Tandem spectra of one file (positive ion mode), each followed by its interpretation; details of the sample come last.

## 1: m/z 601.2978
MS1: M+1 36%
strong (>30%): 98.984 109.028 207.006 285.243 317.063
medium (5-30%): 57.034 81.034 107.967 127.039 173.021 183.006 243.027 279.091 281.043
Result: Tentatively the lipid PI 17:0 (C26H49O13P, [M+H]+). Eluted at 16.8 min. CE 30.
Fragment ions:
- 317.063 C9H18O10P+
- 285.243 C17H33O3+
- 281.043 C9H14O8P+
- 243.027 C6H12O8P+
- 207.006 C6H8O6P+
- 183.006 C4H8O6P+
- 173.021 C3H10O6P+
- 127.039 C6H7O3+
- 109.028 C6H5O2+
- 98.984 H4O4P+
- 81.034 C5H5O+
- 57.034 C3H5O+

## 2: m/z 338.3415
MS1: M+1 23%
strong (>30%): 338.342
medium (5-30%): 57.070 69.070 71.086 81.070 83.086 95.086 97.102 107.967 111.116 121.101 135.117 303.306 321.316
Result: Tentatively the lipid FA 22:1 amide (C22H43NO, [M+H]+). Eluted at 16.5 min. CE 30.
Fragment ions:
- 338.342 precursor
- 321.316 C22H41O+ (loss of NH3)
- 135.117 C10H15+
- 121.101 C9H13+
- 111.116 C8H15+
- 97.102 C7H13+
- 95.086 C7H11+
- 83.086 C6H11+
- 81.070 C6H9+
- 71.086 C5H11+
- 69.070 C5H9+
- 57.070 C4H9+

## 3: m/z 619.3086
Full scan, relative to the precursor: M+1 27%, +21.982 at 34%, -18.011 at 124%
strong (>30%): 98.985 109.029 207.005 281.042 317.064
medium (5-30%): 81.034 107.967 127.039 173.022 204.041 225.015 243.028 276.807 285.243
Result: Fragments with one fitting formula: 127.039 C6H7O3+, 109.029 C6H5O2+, 81.034 C5H5O+. Eluted at 16.8 min. CE 30.

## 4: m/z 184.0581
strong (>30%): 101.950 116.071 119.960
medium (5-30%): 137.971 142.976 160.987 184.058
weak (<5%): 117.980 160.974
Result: Reads as inorganic or metal-containing ion. The spectrum may be mixed. Eluted at 16.7 min. CE 30.

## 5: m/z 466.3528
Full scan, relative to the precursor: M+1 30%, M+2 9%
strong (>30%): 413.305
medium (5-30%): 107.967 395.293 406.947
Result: Ion C27H48NO5+, likely [M+NH4]+ of C27H44O5; structure open. Eluted at 16.9 min. CE 30.
Fragment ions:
- 413.305 C27H41O3+ (loss of 2 H2O + NH3)
Chance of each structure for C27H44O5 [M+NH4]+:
- 7beta,12alpha-Dihydroxy-3-oxo-5beta-cholestan-26-oic acid, CC(CCCC(C)C1CCC2C3C(O)CC4CC(=O)CCC4(C)C3CC(O)C12C)C(=O)O (0.28)
- 3alpha,12alpha-Dihydroxy-7-oxo-5beta-cholestan-26-oic acid, CC(CCCC(C)C1CCC2C3C(=O)CC4CC(O)CCC4(C)C3CC(O)C12C)C(=O)O (0.05)
- C=CCC1C(O)C2C(CC(O)C3(C)C(C(C)CCC(=O)O)CCC23)C2(C)CCC(O)CC12 (0.04)
- 3alpha,7alpha-Dihydroxy-12-oxo-5alpha-cholestan-26-oic acid, CC(CCCC(C)C1CCC2C3C(O)CC4CC(O)CCC4(C)C3CC(=O)C12C)C(=O)O (0.03)
- none of these (0.60)

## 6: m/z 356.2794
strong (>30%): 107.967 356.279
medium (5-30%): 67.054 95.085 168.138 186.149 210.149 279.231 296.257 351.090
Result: Ion formula C20H38NO4+; adduct and structure open. This ion alone may not settle the call. Some main peaks are unassigned, so the spectrum may be mixed. The spectrum may be mixed. Eluted at 16.7 min. CE 30.

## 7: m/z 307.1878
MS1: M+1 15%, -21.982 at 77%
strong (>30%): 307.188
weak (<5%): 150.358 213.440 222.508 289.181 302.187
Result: Best ion formula, uncertain: C16H28NaO4+. A better scan would help confirm this. Eluted at 16.6 min. CE 30.

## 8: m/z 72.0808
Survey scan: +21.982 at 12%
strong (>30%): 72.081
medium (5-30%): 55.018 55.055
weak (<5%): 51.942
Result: Ion formula C4H10N+; adduct and structure open. Eluted at 16.5 min. CE 30.
Fragment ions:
- 72.081 precursor
- 55.055 C4H7+ (loss of NH3)

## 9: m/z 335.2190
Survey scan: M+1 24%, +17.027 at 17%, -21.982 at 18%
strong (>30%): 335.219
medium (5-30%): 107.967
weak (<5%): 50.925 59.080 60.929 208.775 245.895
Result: Ion formula C18H32NaO4+; adduct and structure open. This ion alone may not settle the call. Eluted at 16.4 min. CE 30.

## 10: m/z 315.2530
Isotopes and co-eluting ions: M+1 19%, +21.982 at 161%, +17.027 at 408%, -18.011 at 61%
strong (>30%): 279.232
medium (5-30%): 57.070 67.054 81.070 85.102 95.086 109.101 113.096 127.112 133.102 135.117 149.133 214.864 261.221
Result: Tentatively the lipid FA 18:1;O2 (C18H34O4, [M+H]+). Eluted at 16.7 min. CE 30.
Fragment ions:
- 279.232 C18H31O2+ (loss of 2 H2O)
- 261.221 C18H29O+ (loss of 3 H2O)
- 149.133 C11H17+
- 135.117 C10H15+
- 133.102 C10H13+
- 127.112 C8H15O+
- 113.096 C7H13O+
- 109.101 C8H13+
- 95.086 C7H11+
- 85.102 C6H13+
- 81.070 C6H9+
- 67.054 C5H7+
- 57.070 C4H9+

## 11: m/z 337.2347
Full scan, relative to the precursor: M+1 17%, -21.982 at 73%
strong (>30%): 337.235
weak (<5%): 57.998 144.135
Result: Ion formula C18H34NaO4+; adduct and structure open. This ion alone may not settle the call. Eluted at 16.7 min. CE 30.

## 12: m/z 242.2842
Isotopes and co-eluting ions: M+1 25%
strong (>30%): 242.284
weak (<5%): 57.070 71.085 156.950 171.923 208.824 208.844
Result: Ion formula C16H36N+; adduct and structure open. Eluted at 16.7 min. CE 30.

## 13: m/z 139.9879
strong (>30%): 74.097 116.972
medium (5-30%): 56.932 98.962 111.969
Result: Reads as inorganic or metal-containing ion. Eluted at 16.9 min. CE 30.

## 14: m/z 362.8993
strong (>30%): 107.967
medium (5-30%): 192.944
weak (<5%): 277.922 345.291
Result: Likely salt cluster ion: N4O12Na5+. Eluted at 16.8 min. CE 30.

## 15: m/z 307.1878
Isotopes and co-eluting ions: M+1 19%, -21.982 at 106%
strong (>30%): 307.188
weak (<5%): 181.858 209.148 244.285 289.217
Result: Best ion formula, uncertain: C16H28NaO4+. A better scan would help confirm this. Eluted at 16.5 min. CE 30.

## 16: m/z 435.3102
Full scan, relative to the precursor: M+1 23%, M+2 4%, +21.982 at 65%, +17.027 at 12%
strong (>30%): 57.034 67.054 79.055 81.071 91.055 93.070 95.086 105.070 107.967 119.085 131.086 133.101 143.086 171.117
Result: Ion C26H43O5+, likely [M+H]+ of C26H42O5; structure open. Eluted at 16.6 min. CE 30.
Fragment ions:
- 171.117 C13H15+
- 143.086 C11H11+
- 133.101 C10H13+
- 131.086 C10H11+
- 119.085 C9H11+
- 105.070 C8H9+
- 95.086 C7H11+
- 93.070 C7H9+
- 91.055 C7H7+
- 81.071 C6H9+
- 79.055 C6H7+
- 67.054 C5H7+
- 57.034 C3H5O+

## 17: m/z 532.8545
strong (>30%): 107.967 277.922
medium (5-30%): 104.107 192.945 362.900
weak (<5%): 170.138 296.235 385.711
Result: Reads as inorganic or metal-containing ion. Eluted at 16.9 min. CE 30.

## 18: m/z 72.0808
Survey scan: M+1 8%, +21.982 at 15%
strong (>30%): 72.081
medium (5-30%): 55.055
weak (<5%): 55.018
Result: Ion formula C4H10N+; adduct and structure open. A better scan would help confirm this. Eluted at 16.9 min. CE 30.
Fragment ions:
- 72.081 precursor
- 55.055 C4H7+ (loss of NH3)

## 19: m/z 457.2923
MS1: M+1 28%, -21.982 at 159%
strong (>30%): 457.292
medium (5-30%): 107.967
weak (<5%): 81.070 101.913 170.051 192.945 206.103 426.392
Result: Best ion formula, uncertain: C26H42NaO5+. This ion alone may not settle the call. Eluted at 16.7 min. CE 30.

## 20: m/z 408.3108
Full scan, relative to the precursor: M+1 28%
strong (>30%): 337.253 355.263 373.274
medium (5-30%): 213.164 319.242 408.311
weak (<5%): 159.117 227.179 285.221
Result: Likely 7alpha-hydroxy-3-oxo-5beta-cholan-24-oate, CC(CCC(=O)O)C1CCC2C3C(O)CC4CC(=O)CCC4(C)C3CCC12C or a close isomer (C24H38O4, [M+NH4]+). Class: Steroids and steroid derivatives. Eluted at 16.6 min. CE 30.
Fragment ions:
- 408.311 precursor
- 373.274 C24H37O3+ (loss of H2O + NH3)
- 355.263 C24H35O2+ (loss of 2 H2O + NH3)
- 337.253 C24H33O+ (loss of H9NO3)
- 319.242 C24H31+ (loss of H11NO4)
- 213.164 C16H21+
Chance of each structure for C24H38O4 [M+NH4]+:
- 12alpha-hydroxy-3-oxo-5beta-cholan-24-oate, CC(CCC(=O)O)C1CCC2C3CCC4CC(=O)CCC4(C)C3CC(O)C12C (0.28)
- 7alpha-hydroxy-3-oxo-5beta-cholan-24-oate, CC(CCC(=O)O)C1CCC2C3C(O)CC4CC(=O)CCC4(C)C3CCC12C (0.21)
- CC(CCC(=O)O)C1CCC2C3CC(=O)C4CC(O)CCC4(C)C3CCC12C (0.03)
- none of these (0.48)

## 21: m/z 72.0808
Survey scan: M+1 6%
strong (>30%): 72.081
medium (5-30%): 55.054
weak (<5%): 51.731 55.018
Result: Ion formula C4H10N+; adduct and structure open. Eluted at 16.8 min. CE 30.
Fragment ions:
- 72.081 precursor
- 55.054 C4H7+ (loss of NH3)

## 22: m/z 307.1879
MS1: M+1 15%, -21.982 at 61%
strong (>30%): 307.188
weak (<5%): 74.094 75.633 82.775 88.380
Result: Best ion formula, uncertain: C16H28NaO4+. A better scan would help confirm this. Eluted at 16.5 min. CE 30.

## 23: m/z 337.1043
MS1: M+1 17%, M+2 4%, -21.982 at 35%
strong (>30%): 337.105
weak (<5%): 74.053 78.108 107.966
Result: Ion formula C18H18NaO5+; adduct and structure open. This ion alone may not settle the call. Eluted at 16.5 min. CE 30.

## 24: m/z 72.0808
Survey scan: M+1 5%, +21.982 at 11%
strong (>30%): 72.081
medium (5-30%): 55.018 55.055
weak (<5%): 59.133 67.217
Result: Ion formula C4H10N+; adduct and structure open. A better scan would help confirm this. Eluted at 16.9 min. CE 30.

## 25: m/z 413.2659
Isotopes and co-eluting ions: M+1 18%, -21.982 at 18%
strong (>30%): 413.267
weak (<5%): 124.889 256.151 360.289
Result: Ion formula C24H38NaO4+; adduct and structure open. This ion alone may not settle the call. Eluted at 16.6 min. CE 30.

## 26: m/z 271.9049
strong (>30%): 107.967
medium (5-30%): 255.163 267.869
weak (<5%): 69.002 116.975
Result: Reads as inorganic or metal-containing ion. Eluted at 16.9 min. CE 30.

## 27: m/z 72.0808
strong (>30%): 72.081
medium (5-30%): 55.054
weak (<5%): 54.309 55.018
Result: Ion formula C4H10N+; adduct and structure open. A better scan would help confirm this. Eluted at 16.7 min. CE 30.

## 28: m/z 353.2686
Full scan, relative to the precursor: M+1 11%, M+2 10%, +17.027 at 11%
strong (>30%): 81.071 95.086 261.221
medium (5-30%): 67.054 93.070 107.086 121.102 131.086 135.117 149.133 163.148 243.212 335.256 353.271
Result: Tentatively the lipid MG 18:3 (C21H36O4, [M+H]+). Eluted at 16.8 min. CE 30.
Fragment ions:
- 353.271 precursor
- 261.221 C18H29O+ (loss of C3H8O3)
- 163.148 C12H19+
- 149.133 C11H17+
- 135.117 C10H15+
- 131.086 C10H11+
- 121.102 C9H13+
- 107.086 C8H11+
- 95.086 C7H11+
- 93.070 C7H9+
- 81.071 C6H9+
- 67.054 C5H7+

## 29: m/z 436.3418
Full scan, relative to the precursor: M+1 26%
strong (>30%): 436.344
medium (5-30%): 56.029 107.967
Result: Best ion formula, uncertain: C26H46NO4+. A better scan would help confirm this. Eluted at 16.6 min. CE 30.

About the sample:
Instrument: Thermo Q Exactive Orbitrap
Run type: pooled QC
Run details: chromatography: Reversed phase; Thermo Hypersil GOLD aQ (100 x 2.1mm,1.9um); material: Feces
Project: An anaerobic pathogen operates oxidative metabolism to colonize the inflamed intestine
